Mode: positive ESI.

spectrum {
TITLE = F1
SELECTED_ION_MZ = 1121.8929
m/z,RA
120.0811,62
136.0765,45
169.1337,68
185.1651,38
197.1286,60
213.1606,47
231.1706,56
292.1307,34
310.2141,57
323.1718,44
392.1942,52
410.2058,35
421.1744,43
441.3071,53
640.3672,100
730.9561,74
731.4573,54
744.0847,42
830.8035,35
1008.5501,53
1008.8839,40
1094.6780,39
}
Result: Low-mass fragments fit 136.0765 C8H10NO+, 120.0811 C8H10N+. Commonly read as 136.0765 (tyrosine immonium), 120.0811 (phenylalanine immonium), though other structures fit. tR 5.2 min.

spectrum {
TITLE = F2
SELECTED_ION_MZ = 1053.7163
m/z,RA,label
86.0966,17,C5H12N+
120.0812,100,C8H10N+
129.1025,18,
226.1201,23,
245.1865,28,C12H25N2O3+
278.1512,18,C14H20N3O3+
296.1614,21,
323.1738,15,
354.2154,22,
395.2312,33,
524.3203,18,
526.2703,22,
673.3406,17,C29H49N6O12+
922.4680,16,
942.4973,19,
942.8301,28,
943.1597,23,
943.4921,16,
969.0433,27,
969.2979,28,
969.5435,17,
969.8019,16,
}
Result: Tentative composition C53H97N8O13+. Confidence 0.60. tR 5.2 min.

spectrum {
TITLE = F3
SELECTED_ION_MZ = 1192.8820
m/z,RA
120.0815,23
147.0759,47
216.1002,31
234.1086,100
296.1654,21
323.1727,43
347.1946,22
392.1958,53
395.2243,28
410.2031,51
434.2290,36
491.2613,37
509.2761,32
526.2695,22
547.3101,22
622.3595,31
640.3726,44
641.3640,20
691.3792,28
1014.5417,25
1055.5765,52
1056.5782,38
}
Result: Low-mass fragments fit 147.0759 C5H11N2O3+, 120.0815 C8H10N+. Commonly read as 120.0815 (phenylalanine immonium), though other structures fit. tR 5.2 min.

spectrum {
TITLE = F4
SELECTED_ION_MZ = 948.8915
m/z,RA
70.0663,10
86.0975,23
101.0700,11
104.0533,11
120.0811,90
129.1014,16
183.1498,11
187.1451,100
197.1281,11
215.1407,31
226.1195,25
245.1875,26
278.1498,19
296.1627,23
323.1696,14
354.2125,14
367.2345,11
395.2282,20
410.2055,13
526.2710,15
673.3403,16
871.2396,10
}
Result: Low-mass fragments fit 120.0811 C8H10N+, 86.0975 C5H12N+. Commonly read as 120.0811 (phenylalanine immonium), 86.0975 (leucine or isoleucine immonium), though other structures fit. tR 5.2 min.

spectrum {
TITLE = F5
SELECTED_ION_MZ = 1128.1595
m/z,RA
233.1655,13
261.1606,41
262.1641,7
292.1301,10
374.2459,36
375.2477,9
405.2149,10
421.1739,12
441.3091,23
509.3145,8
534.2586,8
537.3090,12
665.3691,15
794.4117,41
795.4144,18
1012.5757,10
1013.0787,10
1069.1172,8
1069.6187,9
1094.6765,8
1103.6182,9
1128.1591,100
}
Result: No annotation. tR 5.2 min.

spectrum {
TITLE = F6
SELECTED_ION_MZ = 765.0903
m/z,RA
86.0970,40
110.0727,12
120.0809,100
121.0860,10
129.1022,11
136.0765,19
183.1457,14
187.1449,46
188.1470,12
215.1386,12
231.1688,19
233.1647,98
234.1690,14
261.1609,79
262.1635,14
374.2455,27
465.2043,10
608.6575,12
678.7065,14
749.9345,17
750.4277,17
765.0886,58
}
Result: Low-mass fragments fit 136.0765 C8H10NO+, 120.0809 C8H10N+, 86.0970 C5H12N+. Commonly read as 136.0765 (tyrosine immonium), 120.0809 (phenylalanine immonium), 86.0970 (leucine or isoleucine immonium), though other structures fit. tR 5.3 min.

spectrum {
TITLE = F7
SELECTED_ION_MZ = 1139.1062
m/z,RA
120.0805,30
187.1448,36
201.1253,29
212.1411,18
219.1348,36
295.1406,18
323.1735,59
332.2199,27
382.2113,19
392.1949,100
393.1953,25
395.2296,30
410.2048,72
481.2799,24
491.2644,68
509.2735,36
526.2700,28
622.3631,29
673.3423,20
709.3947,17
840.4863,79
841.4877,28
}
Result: Low-mass fragments fit 120.0805 C8H10N+. Commonly read as 120.0805 (phenylalanine immonium), though other structures fit. tR 5.3 min.

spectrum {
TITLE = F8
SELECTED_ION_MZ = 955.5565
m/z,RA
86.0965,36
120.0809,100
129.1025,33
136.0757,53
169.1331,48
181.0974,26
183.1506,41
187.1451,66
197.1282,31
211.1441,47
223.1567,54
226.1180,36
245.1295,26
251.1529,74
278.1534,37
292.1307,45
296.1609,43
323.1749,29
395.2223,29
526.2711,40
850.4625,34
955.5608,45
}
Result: Low-mass fragments fit 120.0809 C8H10N+, 86.0965 C5H12N+. Commonly read as 120.0809 (phenylalanine immonium), 86.0965 (leucine or isoleucine immonium), though other structures fit. tR 5.3 min.

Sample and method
Source given for the study: food fermentation metagenome
Instrument: maXis
Preparation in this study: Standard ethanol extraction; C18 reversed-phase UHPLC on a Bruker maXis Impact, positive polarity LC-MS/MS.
This injection: method: C18 RP-UHPLC, positive, maXis Impact; extract: ethanol; material: bloomy cheese; food category: Cheese_blend_of_milks_soft_bloomy
Project: GFOP - Food - Plate7 cheese
